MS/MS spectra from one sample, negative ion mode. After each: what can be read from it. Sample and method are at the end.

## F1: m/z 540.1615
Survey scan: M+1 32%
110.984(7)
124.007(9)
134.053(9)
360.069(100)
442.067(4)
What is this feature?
No confident formula. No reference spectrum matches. RT 294 s.

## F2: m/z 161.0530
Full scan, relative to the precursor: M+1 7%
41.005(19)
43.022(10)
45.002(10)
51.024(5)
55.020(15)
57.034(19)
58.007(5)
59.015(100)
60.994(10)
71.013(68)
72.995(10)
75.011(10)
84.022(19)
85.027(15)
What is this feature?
No confident formula. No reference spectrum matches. RT 292 s.

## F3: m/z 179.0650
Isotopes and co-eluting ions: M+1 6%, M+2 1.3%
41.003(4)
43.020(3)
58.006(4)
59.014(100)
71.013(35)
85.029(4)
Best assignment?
Fragments with one fitting formula: 71.013 C3H3O2-. No confident formula. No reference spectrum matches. RT 292 s.

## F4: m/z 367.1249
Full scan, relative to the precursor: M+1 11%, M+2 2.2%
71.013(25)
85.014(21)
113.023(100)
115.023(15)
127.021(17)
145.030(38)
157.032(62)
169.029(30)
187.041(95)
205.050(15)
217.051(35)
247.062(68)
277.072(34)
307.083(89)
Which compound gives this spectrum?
Fragments with one fitting formula: 71.013 C3H3O2-. Tentative formulas, best first: C15H19N4O7- (92% of fragment height). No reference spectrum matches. RT 292 s.

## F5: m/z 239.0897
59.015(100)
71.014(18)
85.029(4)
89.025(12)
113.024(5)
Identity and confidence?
Fragments with one fitting formula: 89.025 C3H5O3-, 71.014 C3H3O2-, 59.015 C2H3O2-. Tentative formulas, best first: C12H15O5- (94% of fragment height). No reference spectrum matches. RT 291 s.

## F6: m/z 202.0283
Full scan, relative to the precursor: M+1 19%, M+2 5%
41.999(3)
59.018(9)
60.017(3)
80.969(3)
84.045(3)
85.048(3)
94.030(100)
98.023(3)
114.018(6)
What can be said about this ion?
Tentative formulas, best first: C6H8N3O3S- (46% of fragment height). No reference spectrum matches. RT 293 s.

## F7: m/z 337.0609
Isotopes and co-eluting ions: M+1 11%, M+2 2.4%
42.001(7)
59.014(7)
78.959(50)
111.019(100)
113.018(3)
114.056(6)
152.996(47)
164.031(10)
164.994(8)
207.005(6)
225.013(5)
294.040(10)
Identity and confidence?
Fragments with one fitting formula: 111.019 C4H3N2O2-, 59.014 C2H3O2-. No confident formula. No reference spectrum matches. RT 292 s.

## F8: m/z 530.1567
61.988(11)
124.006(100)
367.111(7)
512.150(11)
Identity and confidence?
Mass differences fit H2O to 512.150. Tentative formulas, best first: C26H29NO9P- (86% of fragment height); C19H34NO12P2- (90% of fragment height). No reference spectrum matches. RT 293 s.

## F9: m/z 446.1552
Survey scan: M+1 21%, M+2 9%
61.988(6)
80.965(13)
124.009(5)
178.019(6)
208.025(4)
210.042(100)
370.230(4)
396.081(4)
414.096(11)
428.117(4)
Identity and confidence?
Tentative formulas, best first: C22H28N3O3S2- (71% of fragment height). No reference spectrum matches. RT 292 s.

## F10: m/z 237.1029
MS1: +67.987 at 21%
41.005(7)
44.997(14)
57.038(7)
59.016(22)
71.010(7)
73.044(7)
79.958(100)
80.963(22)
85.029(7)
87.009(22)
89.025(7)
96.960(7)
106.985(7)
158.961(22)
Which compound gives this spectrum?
Fragments with one fitting formula: 89.025 C3H5O3-, 87.009 C3H3O3-, 41.005 C2HO-. No confident formula. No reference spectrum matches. RT 291 s.

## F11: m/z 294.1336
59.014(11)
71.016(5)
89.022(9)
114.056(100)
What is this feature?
Tentative composition C15H20NO5-. RT 292 s.
Annotated peaks: 114.056 = C5H8NO2- loss of C10H12O3; 71.016 = C3H3O2-; 59.014 = C2H3O2-

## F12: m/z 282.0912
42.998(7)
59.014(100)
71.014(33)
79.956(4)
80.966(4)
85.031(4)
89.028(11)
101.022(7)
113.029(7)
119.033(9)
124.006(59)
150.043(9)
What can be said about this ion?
Tentative formulas, best first: C12H16N3O3S- (84% of fragment height). If right, neutral C12H17N3O3S, [M-H]-. Under C12H16N3O3S-: fragments: 85.031 C4H5O2-, 80.966 HO3S-, 71.014 C3H3O2-, 59.014 C2H3O2-. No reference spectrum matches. RT 291 s.

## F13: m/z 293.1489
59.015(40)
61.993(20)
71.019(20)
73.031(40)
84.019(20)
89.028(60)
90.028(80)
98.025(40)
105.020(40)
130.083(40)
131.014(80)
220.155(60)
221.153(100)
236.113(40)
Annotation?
Fragments with one fitting formula: 105.020 C3H5O4-, 73.031 C3H5O2-, 59.015 C2H3O2-. No confident formula. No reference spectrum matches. RT 293 s.

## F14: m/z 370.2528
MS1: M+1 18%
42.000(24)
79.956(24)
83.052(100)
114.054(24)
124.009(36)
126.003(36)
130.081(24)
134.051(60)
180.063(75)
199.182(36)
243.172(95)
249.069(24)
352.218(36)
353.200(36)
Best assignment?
No confident formula. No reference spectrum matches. RT 292 s.

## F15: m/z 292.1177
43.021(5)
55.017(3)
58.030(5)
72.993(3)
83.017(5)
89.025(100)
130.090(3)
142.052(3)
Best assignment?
Tentative composition C15H18NO5-. RT 294 s.
Annotated peaks: 89.025 = C3H5O3-; 58.030 = C2H4NO-; 43.021 = C2H3O-

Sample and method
Source: Haliotis discus hannai
Acquired on: ABI Sciex 5600 TripleTOF
Treatment: 31 °C acute heat for 3 hours
Acclimation: 30 °C for 62 days
Method: negative ion mode, HILIC
Material: hepatopancreas
This injection: chromatography: HILIC; Acquity UPLC BEH Amide (100 x 2.1mm, 1.7µm); heat exposure: group H exposure to 31°C for 3hours
Title: Metabolomics Adaptation of Juvenile Pacific Abalone Haliotis discus hannai to Heat Stress
